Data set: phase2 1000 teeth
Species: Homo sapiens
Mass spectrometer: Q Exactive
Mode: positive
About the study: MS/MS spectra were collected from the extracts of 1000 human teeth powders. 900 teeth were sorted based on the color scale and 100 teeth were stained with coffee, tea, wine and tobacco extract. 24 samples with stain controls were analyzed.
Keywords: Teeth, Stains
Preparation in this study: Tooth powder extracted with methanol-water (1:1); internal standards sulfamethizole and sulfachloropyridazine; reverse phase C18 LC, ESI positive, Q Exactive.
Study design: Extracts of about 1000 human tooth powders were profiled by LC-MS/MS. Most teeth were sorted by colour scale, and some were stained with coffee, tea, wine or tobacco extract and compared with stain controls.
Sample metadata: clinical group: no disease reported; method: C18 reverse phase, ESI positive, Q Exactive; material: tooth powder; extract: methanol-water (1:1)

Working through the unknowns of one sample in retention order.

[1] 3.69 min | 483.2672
90.976	4
117.091	16	C6H13O2+
171.101	8	C9H15O3+
175.133	5	C9H19O3+
255.170	5	C13H23N2O3+
317.206	6	C15H29N2O5+
339.189	79	C15H28N2NaO5+
427.205	6	C18H32N2NaO8+ (C4H8 lost)
483.268	100	C22H40N2NaO8+ precursor
-> Ion C22H40N2NaO8+, likely [M+Na]+ of C22H40N2O8; structure open.

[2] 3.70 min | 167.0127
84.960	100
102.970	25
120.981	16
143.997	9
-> Likely inorganic or metal-containing ion.

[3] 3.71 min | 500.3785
99.080	5	C6H11O+
101.096	5	C6H13O+
115.075	19	C6H11O2+
117.091	100	C6H13O2+
175.133	43	C9H19O3+
233.175	17	C12H25O4+
291.216	5
483.353	9	C24H51O9+ (NH3 lost)
-> Likely PPG (8), CC(O)COC(C)COC(C)COC(C)COC(C)COC(C)COC(C)COC(C)CO (C24H50O9, [M+NH4]+). Class: Organooxygen compounds.
Ranked candidates for C24H50O9 [M+NH4]+: PPG (8), CC(O)COC(C)COC(C)COC(C)COC(C)COC(C)COC(C)COC(C)CO: 77%; OCCCOCCCOCCCOCCCOCCCOCCCOCCCOCCCO: 5%; CC(O)COC(C)COC(C)COC(C)COCC(C)OCC(C)OCC(C)OCC(C)O: 4%; something else: 14%

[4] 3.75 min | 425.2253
113.060	14	C6H9O2+
277.152	1	C13H22N2NaO3+
337.209	4	C16H30N2NaO4+ (C3H4O3 lost)
339.189	34	C15H28N2NaO5+ (C4H6O2 lost)
381.236	3	C18H34N2NaO5+ (CO2 lost)
425.226	100	C19H34N2NaO7+ precursor
-> Ion C19H34N2NaO7+, likely [M+Na]+ of C19H34N2O7; structure open. Class: Carboxylic acids and derivatives.
Ranked candidates for C19H34N2O7 [M+Na]+: C=C(C)C(=O)OCCOC(=O)NCC(C)(C)CC(C)CCNC(=O)OCCO: 11%; C=C(C)C(=O)OCCOC(=O)NCCC(C)CC(C)(C)CNC(=O)OCCO: 9%; C=C(C)C(=O)OCCOC(=O)NCC(C)CC(C)(C)CCNC(=O)OCCO (in silico): 7%; C=C(C)C(=O)OCCOC(=O)NCCC(C)(C)CC(C)CNC(=O)OCCO (in silico): 6%; something else: 67%

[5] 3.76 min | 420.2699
90.977	4
113.060	100	C6H9O2+
135.081	11	C9H11O+
159.080	7	C11H11O+
177.091	11	C11H13O2+
179.107	9	C11H15O2+
221.117	7	C13H17O3+
273.181	10	C13H25N2O4+
403.211	27
-> Ion C19H38N3O7+, likely [M+NH4]+ of C19H34N2O7; structure open. Class: Carboxylic acids and derivatives. This ion alone may not settle the call.

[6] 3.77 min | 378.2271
107.049	5	C7H7O+
135.080	100	C9H11O+
179.107	76	C11H15O2+
223.133	31	C13H19O3+
-> Likely CC(C)(c1ccc(OCCO)cc1)c1ccc(OCCOCCO)cc1 (C21H28O5, [M+NH4]+). Class: Benzene and substituted derivatives.
Ranked candidates for C21H28O5 [M+NH4]+: CC(C)(c1ccc(OCCO)cc1)c1ccc(OCCOCCO)cc1: 81%; something else: 19%

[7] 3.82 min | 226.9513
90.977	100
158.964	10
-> Probably not a sample metabolite as such: salt cluster ion, C3H3O6Na4+.

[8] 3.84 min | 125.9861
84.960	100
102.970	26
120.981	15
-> Probably not a sample metabolite as such: calcium adduct ion, CaC3H4NO2+.
